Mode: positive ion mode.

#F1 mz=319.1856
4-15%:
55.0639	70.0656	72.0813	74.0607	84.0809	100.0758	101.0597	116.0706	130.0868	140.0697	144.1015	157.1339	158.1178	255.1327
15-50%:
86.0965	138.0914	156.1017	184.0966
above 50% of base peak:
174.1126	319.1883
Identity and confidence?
Small ions: 174.1126 C8H16NO3+, 158.1178 C8H16NO2+, 156.1017 C8H14NO2+, 138.0914 C8H12NO+, 116.0706 C5H10NO2+, 101.0597 C5H9O2+, 86.0965 C5H12N+, 84.0809 C5H10N+. Candidate ion formulas, none certain: C14H27N2O6+ (86% of fragment height). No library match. Retention 29 s.

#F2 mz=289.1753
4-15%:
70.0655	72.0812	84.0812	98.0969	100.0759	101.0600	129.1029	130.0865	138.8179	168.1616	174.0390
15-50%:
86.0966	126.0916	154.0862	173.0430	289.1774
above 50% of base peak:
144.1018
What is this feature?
Mass differences fit C8H13NO5 to 86.0966. Ion formula probably C13H25N2O5+. Retention 31 s.

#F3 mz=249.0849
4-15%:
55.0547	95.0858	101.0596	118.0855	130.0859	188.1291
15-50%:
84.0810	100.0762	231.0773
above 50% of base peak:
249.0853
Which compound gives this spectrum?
Ion C10H14N2NaO4+, likely [M+Na]+ of C10H14N2O4; structure open. Another ion of the same compound would help confirm this. Retention 31 s.

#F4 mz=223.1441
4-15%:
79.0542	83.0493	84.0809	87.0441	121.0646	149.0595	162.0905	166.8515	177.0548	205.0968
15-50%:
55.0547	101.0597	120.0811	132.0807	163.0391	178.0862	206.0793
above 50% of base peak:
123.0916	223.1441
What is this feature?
Mass differences fit C2H7N to 178.0862, C3H9NO2 to 132.0807. Ion formula probably C12H19N2O2+. This scan alone may not settle the call. Retention 32 s.

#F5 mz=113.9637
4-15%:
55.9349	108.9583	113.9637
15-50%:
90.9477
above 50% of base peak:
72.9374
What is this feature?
Likely iron adduct ion: FeC2H4NO+. Retention 33 s.

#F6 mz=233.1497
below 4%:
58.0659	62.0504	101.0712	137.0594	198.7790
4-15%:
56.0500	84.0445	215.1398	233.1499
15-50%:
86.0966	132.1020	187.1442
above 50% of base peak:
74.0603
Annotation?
Mass differences fit CH2O2 to 187.1442. Ion C10H21N2O4+, likely [M+H]+ of C10H20N2O4; structure open. Likely class: Carboxylic acids and derivatives. Retention 34 s.
Ranked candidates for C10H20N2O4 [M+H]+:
Threonylleucine, CC(C)CC(NC(=O)C(N)C(C)O)C(=O)O: 0.30
Thr-Ile, CCC(C)C(NC(=O)C(N)C(C)O)C(=O)O: 0.10
other: 0.60

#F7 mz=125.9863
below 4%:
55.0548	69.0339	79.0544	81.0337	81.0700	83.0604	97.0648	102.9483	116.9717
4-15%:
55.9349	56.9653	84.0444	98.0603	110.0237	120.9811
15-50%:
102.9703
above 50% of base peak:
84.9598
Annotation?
Likely calcium adduct ion: CaC3H4NO2+. Retention 34 s.

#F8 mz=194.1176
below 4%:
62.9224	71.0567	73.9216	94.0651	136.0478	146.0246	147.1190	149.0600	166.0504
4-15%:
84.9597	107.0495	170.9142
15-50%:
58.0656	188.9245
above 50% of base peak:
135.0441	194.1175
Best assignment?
Mass differences fit C3H9N to 135.0441. [M]+ of C11H16NO2; best candidate, uncertain: (4-carboxyphenyl)methyl-trimethylazanium, C[N+](C)(C)Cc1ccc(C(=O)O)cc1. Retention 35 s.
Ranked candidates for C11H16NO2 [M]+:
(4-carboxyphenyl)methyl-trimethylazanium, C[N+](C)(C)Cc1ccc(C(=O)O)cc1: 0.67
(3-carboxyphenyl)methyl-trimethylazanium, C[N+](C)(C)Cc1cccc(C(=O)O)c1: 0.03
other: 0.30

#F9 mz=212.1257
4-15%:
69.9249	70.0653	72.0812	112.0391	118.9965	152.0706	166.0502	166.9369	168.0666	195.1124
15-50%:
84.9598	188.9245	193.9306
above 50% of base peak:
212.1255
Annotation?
Ion formula probably C9H19NNaO3+. Another ion of the same compound would help confirm this. Retention 35 s.

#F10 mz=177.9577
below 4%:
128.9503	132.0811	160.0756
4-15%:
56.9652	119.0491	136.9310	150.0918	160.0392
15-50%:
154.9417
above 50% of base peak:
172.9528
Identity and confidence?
Likely inorganic or metal-containing ion. Retention 35 s.

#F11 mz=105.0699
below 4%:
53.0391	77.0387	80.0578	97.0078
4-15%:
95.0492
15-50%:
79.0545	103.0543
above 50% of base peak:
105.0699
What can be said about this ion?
Composition C8H9+; not identified further. Retention 38 s.

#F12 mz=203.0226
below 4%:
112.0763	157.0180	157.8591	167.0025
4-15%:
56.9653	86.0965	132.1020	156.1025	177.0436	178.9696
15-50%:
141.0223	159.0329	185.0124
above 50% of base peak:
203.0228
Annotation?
Likely calcium adduct ion: CaC6H11O5+. Retention 41 s.

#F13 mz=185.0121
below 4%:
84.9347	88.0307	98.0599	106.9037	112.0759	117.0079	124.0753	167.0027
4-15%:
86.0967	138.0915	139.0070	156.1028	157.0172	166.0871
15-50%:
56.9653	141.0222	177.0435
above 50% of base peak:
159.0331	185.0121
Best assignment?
Likely calcium adduct ion: CaC6H9O4+. Retention 41 s.

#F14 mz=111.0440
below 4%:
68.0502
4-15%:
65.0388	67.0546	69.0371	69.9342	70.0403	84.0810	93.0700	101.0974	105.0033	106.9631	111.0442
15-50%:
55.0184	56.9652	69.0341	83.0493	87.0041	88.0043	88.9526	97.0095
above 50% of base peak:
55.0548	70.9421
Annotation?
Mass differences fit CO to 83.0493, C2H2O to 69.0341, CO2 to 67.0546. Composition C6H7O2+; not identified further. Retention 43 s.

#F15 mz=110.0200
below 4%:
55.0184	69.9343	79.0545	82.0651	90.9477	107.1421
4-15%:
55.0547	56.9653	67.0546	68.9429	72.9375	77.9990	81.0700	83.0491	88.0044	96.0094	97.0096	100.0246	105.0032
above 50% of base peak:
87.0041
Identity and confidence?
Likely magnesium adduct ion: MgC2H4N3O+. This scan alone may not settle the call. Retention 43 s.

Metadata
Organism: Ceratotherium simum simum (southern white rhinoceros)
Acquired on: Q Exactive
Run details: setting: zoo; method: C18 reverse phase, positive ESI, Q Exactive; health: healthy; latitude and longitude as deposited: 32.88 N, 117.23 W; extract: methanol-water (1:1); material: feces; sex: female
Dataset: SD Zoo - Rhino fecal samples 2019
Tags: Rhino, fecal
